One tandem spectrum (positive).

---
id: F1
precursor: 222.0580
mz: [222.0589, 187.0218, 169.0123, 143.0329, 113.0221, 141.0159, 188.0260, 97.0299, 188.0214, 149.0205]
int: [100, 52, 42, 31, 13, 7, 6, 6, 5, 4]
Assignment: Ion formula probably C7H12NO7+. The call may need more than this one scan. Estimated probability 0.57. Elutes at 0.4 min.
Annotated peaks: 222.0589 = precursor; 187.0218 = C7H7O6+ (H2O + NH3 lost); 169.0123 = C7H5O5+ (2 H2O + NH3 lost); 143.0329 = C6H7O4+ (CH5NO3 lost); 113.0221 = C5H5O3+ (C2H7NO4 lost); 97.0299 = C5H5O2+ (C2H7NO5 lost)

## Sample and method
Organism: Euphorbia fiherenensis
Acquired on: Maxis II q-TOF
Preparation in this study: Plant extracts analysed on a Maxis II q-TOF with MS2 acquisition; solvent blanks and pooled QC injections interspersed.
Sample metadata: material: trunk
Data set: Various plant parts
